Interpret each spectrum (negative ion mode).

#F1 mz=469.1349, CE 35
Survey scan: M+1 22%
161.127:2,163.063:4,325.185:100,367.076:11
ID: Tentative composition C21H25O12-. A better scan would help confirm this. Some main peaks are unassigned, so the spectrum may be mixed. RT 46.8 min.

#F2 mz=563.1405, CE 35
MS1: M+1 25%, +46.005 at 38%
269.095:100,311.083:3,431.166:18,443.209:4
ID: Composition C26H27O14-; not identified further. A better scan would help confirm this. RT 46.8 min.

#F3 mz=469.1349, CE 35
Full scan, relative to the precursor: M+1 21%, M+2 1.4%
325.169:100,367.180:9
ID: Tentative composition C21H25O12-. A better scan would help confirm this. RT 46.8 min.

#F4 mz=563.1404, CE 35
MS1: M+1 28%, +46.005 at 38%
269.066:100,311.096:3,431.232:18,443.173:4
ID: Tentative composition C26H27O14-. Estimated probability 0.68. RT 46.9 min.
Peak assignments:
  269.066 C12H13O7-
Candidates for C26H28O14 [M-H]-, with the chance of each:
  Apiin, O=c1cc(-c2ccc(O)cc2)oc2cc(OC3OC(CO)C(O)C(O)C3OC3OCC(O)(CO)C3O)cc(O)c12, p=0.07
  Schaftoside, O=c1cc(-c2ccc(O)cc2)oc2c(C3OCC(O)C(O)C3O)c(O)c(C3OC(CO)C(O)C(O)C3O)c(O)c12, p=0.03
  something else, p=0.90

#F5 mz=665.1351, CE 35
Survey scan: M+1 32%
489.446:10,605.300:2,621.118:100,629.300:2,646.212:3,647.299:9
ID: Tentative composition C29H29O18-. A better scan would help confirm this. Some main peaks are unassigned, so the spectrum may be mixed. RT 46.9 min.

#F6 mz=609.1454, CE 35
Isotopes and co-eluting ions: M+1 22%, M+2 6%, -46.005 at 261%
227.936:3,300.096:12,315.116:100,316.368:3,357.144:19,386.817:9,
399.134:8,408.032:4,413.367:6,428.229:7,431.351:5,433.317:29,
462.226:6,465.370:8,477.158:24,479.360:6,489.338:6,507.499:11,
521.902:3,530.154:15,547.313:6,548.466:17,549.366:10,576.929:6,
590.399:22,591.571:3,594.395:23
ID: Tentative composition C27H29O16-. A better scan would help confirm this. Some main peaks are unassigned, so the spectrum may be mixed. RT 46.9 min.

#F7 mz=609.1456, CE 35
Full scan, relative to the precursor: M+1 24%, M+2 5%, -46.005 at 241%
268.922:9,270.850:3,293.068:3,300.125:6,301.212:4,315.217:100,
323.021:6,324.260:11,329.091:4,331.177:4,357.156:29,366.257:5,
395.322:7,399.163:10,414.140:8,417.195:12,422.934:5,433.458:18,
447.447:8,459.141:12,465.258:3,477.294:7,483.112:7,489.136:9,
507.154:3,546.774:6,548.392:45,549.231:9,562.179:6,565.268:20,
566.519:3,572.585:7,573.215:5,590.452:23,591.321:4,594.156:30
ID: Tentative composition C27H29O16-. A better scan would help confirm this. Some main peaks are unassigned, so the spectrum may be mixed. RT 46.9 min.

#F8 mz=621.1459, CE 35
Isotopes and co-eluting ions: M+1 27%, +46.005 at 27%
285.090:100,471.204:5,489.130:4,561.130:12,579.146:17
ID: Tentative composition C28H29O16-. A better scan would help confirm this. RT 46.9 min.

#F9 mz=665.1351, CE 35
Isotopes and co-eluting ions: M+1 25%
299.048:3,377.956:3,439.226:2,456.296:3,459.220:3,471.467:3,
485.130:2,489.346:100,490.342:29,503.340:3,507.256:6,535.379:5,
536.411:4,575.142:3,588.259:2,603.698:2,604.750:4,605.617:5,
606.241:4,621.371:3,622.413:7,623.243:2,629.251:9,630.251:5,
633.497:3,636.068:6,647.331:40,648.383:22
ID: Tentative composition C29H29O18-. A better scan would help confirm this. Some main peaks are unassigned, so the spectrum may be mixed. RT 46.9 min.

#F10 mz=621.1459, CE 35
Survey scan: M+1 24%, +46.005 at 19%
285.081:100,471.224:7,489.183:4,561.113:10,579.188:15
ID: Tentative composition C28H29O16-. A better scan would help confirm this. RT 46.9 min.

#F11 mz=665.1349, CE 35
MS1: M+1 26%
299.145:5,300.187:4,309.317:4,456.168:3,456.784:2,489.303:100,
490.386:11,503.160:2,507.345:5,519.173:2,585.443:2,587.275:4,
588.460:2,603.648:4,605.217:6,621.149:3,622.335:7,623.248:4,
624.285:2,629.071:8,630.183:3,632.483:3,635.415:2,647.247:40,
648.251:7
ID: Tentative composition C29H29O18-. Some main peaks are unassigned, so the spectrum may be mixed. RT 46.9 min.

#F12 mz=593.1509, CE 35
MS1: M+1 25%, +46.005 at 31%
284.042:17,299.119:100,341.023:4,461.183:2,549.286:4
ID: Tentative composition C27H29O15-. A better scan would help confirm this. Some main peaks are unassigned, so the spectrum may be mixed. RT 47.0 min.

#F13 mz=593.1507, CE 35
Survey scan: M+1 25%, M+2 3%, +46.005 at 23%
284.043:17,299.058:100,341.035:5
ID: Tentative composition C27H29O15-. A better scan would help confirm this. RT 47.0 min.

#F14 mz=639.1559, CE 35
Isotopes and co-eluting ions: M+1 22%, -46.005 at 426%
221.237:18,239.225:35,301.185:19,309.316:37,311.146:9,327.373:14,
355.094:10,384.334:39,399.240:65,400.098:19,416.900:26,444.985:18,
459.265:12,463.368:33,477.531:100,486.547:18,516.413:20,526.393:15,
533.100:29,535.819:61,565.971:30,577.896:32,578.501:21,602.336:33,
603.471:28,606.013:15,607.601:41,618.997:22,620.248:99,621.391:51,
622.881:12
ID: Tentative composition C28H31O17-. Some main peaks are unassigned, so the spectrum may be mixed. RT 47.0 min.

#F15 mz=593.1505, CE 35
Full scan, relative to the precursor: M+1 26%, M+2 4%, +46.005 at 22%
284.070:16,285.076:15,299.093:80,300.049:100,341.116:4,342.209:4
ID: Tentative composition C27H29O15-. Estimated probability 0.69. RT 47.0 min.
Peak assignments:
  284.070 C16H12O5-•
  299.093 C17H15O5-
  300.049 C12H12O9-•

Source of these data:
Listed for the study as a whole: Petroselinum crispum, blank sample
Instrument: LTQ-FT (Thermo Fisher Scientific)
Sample metadata: treatment: greenhouse grown; tissue: shoot; cultivar: Paramount; organism: Petroselinum crispum
Title: LC-MS analysis of parsley
